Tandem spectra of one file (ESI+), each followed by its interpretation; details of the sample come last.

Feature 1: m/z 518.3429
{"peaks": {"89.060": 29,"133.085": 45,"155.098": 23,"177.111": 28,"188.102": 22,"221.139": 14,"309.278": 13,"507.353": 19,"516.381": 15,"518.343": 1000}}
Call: Small ions: 89.060 C4H9O2+. No confident formula. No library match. Retention 7.5 min.

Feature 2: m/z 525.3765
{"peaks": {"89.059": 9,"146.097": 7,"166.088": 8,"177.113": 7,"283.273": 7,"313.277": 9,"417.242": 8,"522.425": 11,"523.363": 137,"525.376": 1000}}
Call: Composition C28H54NaO7+; not identified further. A better scan would help confirm this. Retention 7.5 min.

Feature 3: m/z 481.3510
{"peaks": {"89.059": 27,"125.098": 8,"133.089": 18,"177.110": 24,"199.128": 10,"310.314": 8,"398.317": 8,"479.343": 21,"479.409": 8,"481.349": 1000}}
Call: Composition C26H50NaO6+; not identified further. This ion alone may not settle the call. Retention 7.5 min.

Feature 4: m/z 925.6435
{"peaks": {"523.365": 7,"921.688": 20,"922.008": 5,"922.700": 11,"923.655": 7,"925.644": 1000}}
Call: Best ion formula, uncertain: C46H94NaO16+. This ion alone may not settle the call. Retention 7.6 min.

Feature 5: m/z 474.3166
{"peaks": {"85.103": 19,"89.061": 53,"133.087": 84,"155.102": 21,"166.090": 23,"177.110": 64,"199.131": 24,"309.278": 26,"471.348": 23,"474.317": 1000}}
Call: No confident formula. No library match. Retention 7.6 min.

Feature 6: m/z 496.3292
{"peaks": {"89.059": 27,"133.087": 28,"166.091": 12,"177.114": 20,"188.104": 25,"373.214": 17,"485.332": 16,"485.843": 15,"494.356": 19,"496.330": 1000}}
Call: Small ions: 133.087 C6H13O3+. No confident formula. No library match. Retention 7.6 min.

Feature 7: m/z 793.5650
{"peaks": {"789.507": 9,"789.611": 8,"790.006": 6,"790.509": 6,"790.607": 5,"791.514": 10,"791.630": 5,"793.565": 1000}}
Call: Best ion formula, uncertain: C40H82NaO13+. This ion alone may not settle the call. Retention 7.6 min.

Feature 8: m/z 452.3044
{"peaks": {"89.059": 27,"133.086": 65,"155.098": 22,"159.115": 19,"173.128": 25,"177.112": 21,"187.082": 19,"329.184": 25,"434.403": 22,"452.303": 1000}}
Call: Small ions: 133.086 C6H13O3+. No confident formula. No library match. Retention 7.6 min.

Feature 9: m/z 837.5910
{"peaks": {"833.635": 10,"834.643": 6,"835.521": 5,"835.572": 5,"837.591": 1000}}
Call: Best ion formula, uncertain: C42H86NaO14+. This ion alone may not settle the call. Retention 7.6 min.

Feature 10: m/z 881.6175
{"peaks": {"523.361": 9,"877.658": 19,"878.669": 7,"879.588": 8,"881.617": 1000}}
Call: Best ion formula, uncertain: C44H90NaO15+. This ion alone may not settle the call. Retention 7.6 min.

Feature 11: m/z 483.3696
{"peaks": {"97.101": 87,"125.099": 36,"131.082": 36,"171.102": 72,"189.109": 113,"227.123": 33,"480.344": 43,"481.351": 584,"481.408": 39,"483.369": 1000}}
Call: Best ion formula, uncertain: C28H51O6+. A better scan would help confirm this. Retention 7.6 min.

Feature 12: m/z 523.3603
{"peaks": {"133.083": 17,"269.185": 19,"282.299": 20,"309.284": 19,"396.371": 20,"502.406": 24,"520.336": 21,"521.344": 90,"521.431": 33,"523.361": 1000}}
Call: Best ion formula, uncertain: C28H52NaO7+. A better scan would help confirm this. Retention 7.6 min.

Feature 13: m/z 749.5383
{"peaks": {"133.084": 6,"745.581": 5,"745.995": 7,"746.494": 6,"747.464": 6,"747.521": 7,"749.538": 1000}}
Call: Best ion formula, uncertain: C38H78NaO12+. This ion alone may not settle the call. Retention 7.6 min.

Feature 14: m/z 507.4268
{"peaks": {"85.102": [705, "C6H13+"],"101.096": [363, "C6H13O+"],"117.091": [1000, "C6H13O2+"],"141.164": [988, "C10H21+"],"175.131": 336,"199.205": [604, "C13H27O+"],"255.170": 289,"257.248": [481, "C16H33O2+"],"258.251": 262,"505.344": 357}}
Call: Best ion formula, uncertain: C28H59O7+. A better scan would help confirm this. Retention 7.6 min.

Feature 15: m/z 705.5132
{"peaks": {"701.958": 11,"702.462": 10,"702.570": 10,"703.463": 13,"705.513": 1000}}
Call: Best ion formula, uncertain: C36H74NaO11+. This ion alone may not settle the call. Retention 7.6 min.
